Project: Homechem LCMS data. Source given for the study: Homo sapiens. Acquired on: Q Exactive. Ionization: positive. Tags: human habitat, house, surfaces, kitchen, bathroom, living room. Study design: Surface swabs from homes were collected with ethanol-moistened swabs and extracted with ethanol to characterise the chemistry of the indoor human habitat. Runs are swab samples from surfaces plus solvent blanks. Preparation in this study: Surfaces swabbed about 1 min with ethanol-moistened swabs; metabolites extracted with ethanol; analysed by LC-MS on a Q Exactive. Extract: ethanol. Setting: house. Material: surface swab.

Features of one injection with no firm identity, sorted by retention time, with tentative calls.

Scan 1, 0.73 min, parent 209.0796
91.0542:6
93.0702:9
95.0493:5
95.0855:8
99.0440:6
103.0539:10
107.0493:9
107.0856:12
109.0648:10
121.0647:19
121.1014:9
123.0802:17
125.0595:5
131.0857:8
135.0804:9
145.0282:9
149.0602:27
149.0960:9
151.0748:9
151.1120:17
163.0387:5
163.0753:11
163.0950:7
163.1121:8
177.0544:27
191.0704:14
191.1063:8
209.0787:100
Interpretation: Losses from the precursor: CH4O to 177.0544, C2H6O to 163.0387. Low-mass fragments fit 149.0960 C10H13O+, 135.0804 C9H11O+, 131.0857 C10H11+, 121.1014 C9H13+, 121.0647 C8H9O+, 109.0648 C7H9O+, 107.0856 C8H11+, 107.0493 C7H7O+, 103.0539 C8H7+, 99.0440 C5H7O2+, 95.0855 C7H11+, 95.0493 C6H7O+, 93.0702 C7H9+, 91.0542 C7H7+. No confident formula. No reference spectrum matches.

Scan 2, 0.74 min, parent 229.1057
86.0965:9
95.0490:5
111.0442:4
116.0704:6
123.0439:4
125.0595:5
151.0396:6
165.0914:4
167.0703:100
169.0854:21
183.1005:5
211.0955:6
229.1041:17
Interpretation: Losses from the precursor: C2H4O2 to 169.0854. Low-mass fragments fit 86.0965 C5H12N+. Tentative formulas, best first: C10H14N4NaO+ 0.12. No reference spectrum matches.

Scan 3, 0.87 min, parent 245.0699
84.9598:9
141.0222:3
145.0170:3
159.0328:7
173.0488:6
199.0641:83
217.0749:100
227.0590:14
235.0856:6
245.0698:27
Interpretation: Reads as metal adduct ion. Confidence 0.85.

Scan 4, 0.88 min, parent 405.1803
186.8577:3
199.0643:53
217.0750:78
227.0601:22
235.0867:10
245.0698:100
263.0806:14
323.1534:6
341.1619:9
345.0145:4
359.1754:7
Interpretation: Tentative formulas, best first: C15H35O8P2+ 0.40; C16H29N4O6S+ 0.19; C20H31NaO5P+ 0.12. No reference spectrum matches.

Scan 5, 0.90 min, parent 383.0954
185.0420:17 (C6H10NaO5+)
221.0422:10 (C9H10NaO5+)
251.1228:3
354.2727:3
371.9407:3
383.0950:100 (precursor)
Interpretation: Likely formula C15H20O10 ([M+Na]+, ion C15H20NaO10+). Confidence 0.71.
Ranked candidates for C15H20O10 [M+Na]+: Benzoic acid + 1O, 2MeO, O-Hex, COc1cc(C(=O)OC2OC(CO)C(O)C(O)C2O)cc(OC)c1O 0.14; COc1cc(C(=O)OC2OC(CO)C(O)C(O)C2O)cc(O)c1OC 0.09; Glucosyringic acid, COc1cc(C(=O)O)cc(OC)c1OC1OC(CO)C(O)C(O)C1O 0.08; other 0.69

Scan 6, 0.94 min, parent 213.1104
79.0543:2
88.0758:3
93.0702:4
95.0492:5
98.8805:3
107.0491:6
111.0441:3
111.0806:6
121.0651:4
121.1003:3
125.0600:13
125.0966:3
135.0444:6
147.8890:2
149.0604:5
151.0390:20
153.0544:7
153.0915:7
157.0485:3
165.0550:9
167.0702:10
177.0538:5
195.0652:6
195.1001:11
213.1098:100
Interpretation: Best ion formula, uncertain: C9H18NaO4+. A better scan would help confirm this.

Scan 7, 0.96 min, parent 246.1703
86.0602:4
97.0651:6 (C6H9O+)
99.0441:22 (C5H7O2+)
115.0753:18 (C6H11O2+)
127.0751:8 (C7H11O2+)
187.0966:100 (C9H15O4+ loss of C3H9N)
200.0674:14
218.0784:20
228.0623:3
246.1698:39 (precursor)
Interpretation: Likely formula C12H24NO4 ([M]+, ion C12H24NO4+). Confidence 0.90.

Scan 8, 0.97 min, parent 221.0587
84.9598:2
107.0604:2
108.0683:7 (C6H8N2+•)
185.0821:20 (C10H9N4+ loss of HCl)
186.0900:55 (C10H10N4+•)
221.0590:100 (precursor)
Interpretation: Likely formula C10H9ClN4 ([M+H]+, ion C10H10ClN4+). A better scan would help confirm this. Confidence 0.90.
Ranked candidates for C10H9ClN4 [M+H]+: 4-N-(6-chloropyridazin-3-yl)benzene-1,4-diamine, Nc1ccc(Nc2ccc(Cl)nn2)cc1 0.26; 4-N-(5-chloropyrimidin-2-yl)benzene-1,4-diamine, Nc1ccc(Nc2ncc(Cl)cn2)cc1 0.04; Nc1ccc(Nc2nccc(Cl)n2)cc1 (in silico) 0.03; other 0.67

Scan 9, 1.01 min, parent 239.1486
89.0598:100 (C4H9O2+ from *CCOCCO)
96.0566:4
99.0442:6 (C5H7O2+)
107.0706:5 (C4H11O3+ from *OCCOCCO)
109.0648:6 (C7H9O+)
111.0802:8 (C7H11O+)
123.0806:4
133.0860:37 (C6H13O3+ from *CCOCCOCCO)
137.0592:4
149.0371:3
161.0607:4
179.0703:6
179.1067:6
181.1217:3
193.0852:5
221.0796:7
221.1180:7
239.1476:10 (precursor)
Interpretation: [M+H]+ of C10H22O6, probably pentaethylene glycol, OCCOCCOCCOCCOCCO. Confidence 0.88.
Ranked candidates for C10H22O6 [M+H]+: pentaethylene glycol, OCCOCCOCCOCCOCCO 0.88; other 0.12

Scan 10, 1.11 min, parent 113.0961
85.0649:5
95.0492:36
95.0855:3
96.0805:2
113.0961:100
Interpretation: Likely formula C7H12O ([M+H]+, ion C7H13O+).

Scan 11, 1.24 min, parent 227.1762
83.0857:4 (C6H11+)
100.1121:100 (C6H14N+)
140.0468:3
181.0498:7
209.1650:27 (C12H21N2O+ loss of H2O)
227.1755:32 (precursor)
Interpretation: Tentatively 1,8-diazacyclotetradecane-2,7-dione, O=C1CCCCC(=O)NCCCCCCN1 (C12H22N2O2, [M+H]+). Confidence 0.64.
Ranked candidates for C12H22N2O2 [M+H]+: 1,8-diazacyclotetradecane-2,7-dione, O=C1CCCCC(=O)NCCCCCCN1 0.64; other 0.36

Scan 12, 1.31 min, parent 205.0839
117.0703:4 (C9H9+ loss of CH5NaO3)
119.0857:3
121.0653:4 (C8H9O+ loss of C2H5NaO2)
127.8924:3
147.0417:84 (C7H8NaO2+ loss of C3H6O)
147.0806:4 (C10H11O+ loss of H3NaO2)
149.0241:3
159.1168:4
161.0959:6
163.1122:6
177.0913:6
183.8544:3
187.1110:3
199.9332:3
205.0837:100 (precursor)
Interpretation: Best ion formula, uncertain: C10H14NaO3+. Confidence 0.73.
Ranked candidates for C10H14O3 [M+Na]+: 2,2,6-trimethyl-7,7a-dihydro-3aH-1,3-benzodioxol-4-one, CC1=CC(=O)C2OC(C)(C)OC2C1 0.09; 2,2-dimethyl-4,4a,8,8a-tetrahydro-1,3-benzodioxin-5-one, CC1(C)OCC2C(=O)C=CCC2O1 0.07; 5-[(4S)-2,2-dimethyl-1,3-dioxolan-4-yl]penta-2,4-dienal, CC1(C)OCC(C=CC=CC=O)O1 0.06; 2,2,3a-trimethyl-4,7a-dihydro-1,3-benzodioxol-5-one, CC1(C)OC2C=CC(=O)CC2(C)O1 0.04; 2,2,7a-trimethyl-3a,4-dihydro-1,3-benzodioxol-5-one, CC1(C)OC2CC(=O)C=CC2(C)O1 0.03; other 0.71

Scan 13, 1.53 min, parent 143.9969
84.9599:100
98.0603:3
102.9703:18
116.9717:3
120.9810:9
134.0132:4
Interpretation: Likely calcium adduct ion: CaC4H5N2Na+. Confidence 0.80.

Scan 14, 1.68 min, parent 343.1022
81.0337:15 (C5H5O+)
85.0286:4 (C4H5O2+)
109.0285:4 (C6H5O2+)
140.0467:9
155.0702:4 (C8H11O3+)
171.0646:4
181.0495:100 (C9H9O4+)
325.0922:11 (C15H17O8+ loss of H2O)
Interpretation: [M+H-H2O]+ of C15H20O10; a weak lead is COc1cc(C(=O)OCC2OC(O)C(O)C(O)C2O)cc(OC)c1O or something close to it. Confidence 0.59.
Ranked candidates for C15H20O10 [M+H-H2O]+: COc1cc(C(=O)OCC2OC(O)C(O)C(O)C2O)cc(OC)c1O 0.59; Benzoic acid + 1O, 2MeO, O-Hex, COc1cc(C(=O)OC2OC(CO)C(O)C(O)C2O)cc(OC)c1O 0.05; other 0.36

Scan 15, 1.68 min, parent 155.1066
79.0544:4
81.0337:4 (C5H5O+ loss of C4H10O)
81.0700:15 (C6H9+ loss of C3H6O2)
85.0649:12 (C5H9O+ loss of C4H6O)
90.9477:11
91.0539:5 (C7H7+ loss of C2H8O2)
93.0697:14 (C7H9+ loss of C2H6O2)
95.0490:34 (C6H7O+ loss of C3H8O)
95.0856:42 (C7H11+ loss of C2H4O2)
97.0648:47 (C6H9O+ loss of C3H6O)
99.0441:100 (C5H7O2+ loss of C4H8)
109.0284:5
109.0649:29 (C7H9O+ loss of C2H6O)
109.1013:19 (C8H13+ loss of CH2O2)
111.0441:4
111.0804:8 (C7H11O+ loss of C2H4O)
112.0157:6
113.0598:6 (C6H9O2+ loss of C3H6)
113.9636:76
123.0441:10
127.0390:63
127.0752:6 (C7H11O2+ loss of C2H4)
131.9742:33
137.0236:3
137.0597:14
137.0959:20 (C9H13O+ loss of H2O)
140.0467:17
155.1066:70 (precursor)
Interpretation: Likely formula C9H14O2 ([M+H]+, ion C9H15O2+). Confidence 0.84.

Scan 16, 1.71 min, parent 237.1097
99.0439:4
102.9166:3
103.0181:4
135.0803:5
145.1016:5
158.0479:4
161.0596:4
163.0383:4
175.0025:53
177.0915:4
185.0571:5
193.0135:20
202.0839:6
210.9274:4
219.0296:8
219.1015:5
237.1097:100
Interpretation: The ion is C11H18NaO4+. Another ion of the same compound would help confirm this.

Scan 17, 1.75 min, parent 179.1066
79.0545:8 (C6H7+)
91.0543:26 (C7H7+ loss of C4H8O2)
93.0701:11 (C7H9+ loss of C4H6O2)
95.0491:16 (C6H7O+ loss of C5H8O)
95.0857:7 (C7H11+ loss of C4H4O2)
105.0699:44 (C8H9+ loss of C3H6O2)
107.0491:47 (C7H7O+ loss of C4H8O)
107.0857:7 (C8H11+ loss of C3H4O2)
109.0647:21 (C7H9O+ loss of C4H6O)
109.1014:9 (C8H13+ loss of C3H2O2)
119.0492:53 (C8H7O+ loss of C3H8O)
119.0857:27 (C9H11+ loss of C2H4O2)
120.0520:7
121.0647:17 (C8H9O+ loss of C3H6O)
123.0804:8
133.0647:21 (C9H9O+ loss of C2H6O)
133.1013:65 (C10H13+ loss of CH2O2)
135.0800:9 (C9H11O+ loss of C2H4O)
137.0597:14 (C8H9O2+ loss of C3H6)
137.0963:18 (C9H13O+ loss of C2H2O)
143.0854:21 (C11H11+ loss of 2 H2O)
146.0724:8
147.0441:97
151.0754:30 (C9H11O2+ loss of C2H4)
151.1116:18 (C10H15O+ loss of CO)
161.0594:30
161.0962:58 (C11H13O+ loss of H2O)
179.1067:100 (precursor)
Interpretation: Likely formula C11H14O2 ([M+H]+, ion C11H15O2+). Confidence 0.74.

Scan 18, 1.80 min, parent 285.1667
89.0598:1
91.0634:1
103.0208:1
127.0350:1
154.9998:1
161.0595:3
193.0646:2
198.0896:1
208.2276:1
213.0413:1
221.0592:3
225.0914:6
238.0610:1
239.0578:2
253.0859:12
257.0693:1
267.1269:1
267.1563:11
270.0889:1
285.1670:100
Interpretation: Losses from the precursor: H2O to 267.1563. Low-mass fragments fit 89.0598 C4H9O2+. No confident formula. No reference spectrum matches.

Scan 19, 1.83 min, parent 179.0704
83.0493:5 (C5H7O+ loss of C5H4O2)
91.0543:15 (C7H7+ loss of C3H4O3)
93.0698:4
95.0492:8 (C6H7O+ loss of C4H4O2)
95.0857:4 (C7H11+ loss of C3O3)
105.0698:14 (C8H9+ loss of C2H2O3)
107.0491:5 (C7H7O+ loss of C3H4O2)
107.0857:5 (C8H11+ loss of C2O3)
109.0648:9 (C7H9O+ loss of C3H2O2)
109.1011:5
119.0492:48 (C8H7O+ loss of C2H4O2)
119.0856:19
120.0524:5
121.0646:7 (C8H9O+ loss of C2H2O2)
123.0805:4
133.0647:12 (C9H9O+ loss of CH2O2)
133.1013:38
135.0808:6 (C9H11O+ loss of CO2)
137.0600:7 (C8H9O2+ loss of C2H2O)
137.0962:13
143.0856:4
147.0441:100 (C9H7O2+ loss of CH4O)
151.0756:23 (C9H11O2+ loss of CO)
151.1120:15
161.0596:15 (C10H9O2+ loss of H2O)
161.0793:18
161.0958:20
179.0709:44 (precursor)
Interpretation: [M+H]+ of C10H10O3; a weak lead is Methyl 4-hydroxycinnamate, COC(=O)C=Cc1ccc(O)cc1 or something close to it. Confidence 0.54.
Ranked candidates for C10H10O3 [M+H]+: Methyl 4-hydroxycinnamate, COC(=O)C=Cc1ccc(O)cc1 0.34; Coniferyl aldehyde, COc1cc(C=CC=O)ccc1O 0.07; other 0.59
